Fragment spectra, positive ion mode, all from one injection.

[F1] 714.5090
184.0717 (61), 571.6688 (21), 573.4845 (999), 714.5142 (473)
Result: Ion formula probably C39H73NO8P+. Retention 6.0 min.
Peaks: 573.4845 = C37H65O4+ | 714.5142 = C39H73NO8P+ precursor

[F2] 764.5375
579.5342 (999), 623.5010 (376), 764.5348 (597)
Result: Unassigned. Retention 6.4 min.

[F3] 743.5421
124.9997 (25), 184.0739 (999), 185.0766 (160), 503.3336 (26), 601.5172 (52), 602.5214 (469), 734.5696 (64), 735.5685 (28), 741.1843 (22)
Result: Ion formula probably C41H77NO8P+. The selected precursor is its M+1 isotope peak. Retention 6.6 min.

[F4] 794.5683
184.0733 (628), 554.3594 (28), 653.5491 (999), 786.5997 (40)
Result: Ion formula probably C45H81NO8P+. Retention 7.0 min.

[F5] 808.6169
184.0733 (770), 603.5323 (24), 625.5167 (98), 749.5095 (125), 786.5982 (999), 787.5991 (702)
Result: Ion formula probably C45H88NNaO7P+. This ion alone may not settle the call. Retention 7.0 min.

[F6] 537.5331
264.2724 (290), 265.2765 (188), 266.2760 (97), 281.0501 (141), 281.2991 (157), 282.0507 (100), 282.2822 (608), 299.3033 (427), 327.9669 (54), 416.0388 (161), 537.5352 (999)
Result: Composition C34H69N2O2+; not identified further. This scan alone may not settle the call. Retention 7.2 min.

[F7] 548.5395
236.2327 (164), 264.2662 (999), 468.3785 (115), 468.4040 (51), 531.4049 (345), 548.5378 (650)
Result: Ion formula probably C36H70NO2+. This scan alone may not settle the call. Retention 7.5 min.

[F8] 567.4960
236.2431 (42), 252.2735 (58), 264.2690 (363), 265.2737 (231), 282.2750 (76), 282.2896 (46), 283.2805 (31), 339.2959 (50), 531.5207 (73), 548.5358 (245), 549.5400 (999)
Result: Ion formula probably C35H67O5+. This ion alone may not settle the call. Some main peaks are unassigned, so the spectrum may be mixed. Retention 7.5 min.

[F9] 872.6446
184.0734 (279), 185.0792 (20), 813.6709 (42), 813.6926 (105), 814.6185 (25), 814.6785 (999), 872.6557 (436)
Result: Ion formula probably C50H92NNaO7P+. Some main peaks are unassigned, so the spectrum may be mixed. Retention 7.7 min.

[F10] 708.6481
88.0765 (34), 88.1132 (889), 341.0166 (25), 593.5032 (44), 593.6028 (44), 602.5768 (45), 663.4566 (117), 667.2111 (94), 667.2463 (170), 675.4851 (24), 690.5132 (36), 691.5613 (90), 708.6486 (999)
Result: Low-mass fragments fit 88.1132 C5H14N+. Candidate ion formulas, none certain: C44H86NO5+ 0.26. Retention 8.1 min.

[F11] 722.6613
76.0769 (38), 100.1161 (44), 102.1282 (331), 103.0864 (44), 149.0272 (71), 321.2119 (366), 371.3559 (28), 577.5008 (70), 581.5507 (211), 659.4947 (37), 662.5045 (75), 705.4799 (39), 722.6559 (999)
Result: Low-mass fragments fit 103.0864 C4H11N2O+, 102.1282 C6H16N+. Retention 8.1 min.

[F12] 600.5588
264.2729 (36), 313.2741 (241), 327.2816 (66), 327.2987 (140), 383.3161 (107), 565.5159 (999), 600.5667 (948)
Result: Candidate ion formulas, none certain: C36H74NO5+ 0.38. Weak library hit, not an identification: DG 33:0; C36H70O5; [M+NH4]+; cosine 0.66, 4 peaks. Retention 8.2 min.

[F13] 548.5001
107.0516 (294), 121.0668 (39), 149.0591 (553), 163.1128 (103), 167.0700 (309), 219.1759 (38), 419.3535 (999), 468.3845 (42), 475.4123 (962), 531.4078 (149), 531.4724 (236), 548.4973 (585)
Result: Losses from the precursor: NH3 to 531.4724. Low-mass fragments fit 163.1128 C11H15O+. Retention 8.2 min.

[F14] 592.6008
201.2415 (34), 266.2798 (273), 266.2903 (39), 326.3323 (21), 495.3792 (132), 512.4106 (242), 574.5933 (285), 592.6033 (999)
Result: Ion formula probably C39H78NO2+. Retention 8.4 min.

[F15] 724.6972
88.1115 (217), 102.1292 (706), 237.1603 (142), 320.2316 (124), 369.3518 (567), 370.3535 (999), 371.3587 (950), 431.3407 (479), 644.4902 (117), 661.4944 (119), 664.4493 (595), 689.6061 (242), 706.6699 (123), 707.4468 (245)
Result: Ion formula probably C49H90NO2+. Retention 8.6 min.

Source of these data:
Species: Homo sapiens
Study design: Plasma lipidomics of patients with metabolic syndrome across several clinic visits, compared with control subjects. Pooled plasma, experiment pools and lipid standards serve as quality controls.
Run details: time: visit 1; material: plasma; clinical group: metabolic syndrome
Project: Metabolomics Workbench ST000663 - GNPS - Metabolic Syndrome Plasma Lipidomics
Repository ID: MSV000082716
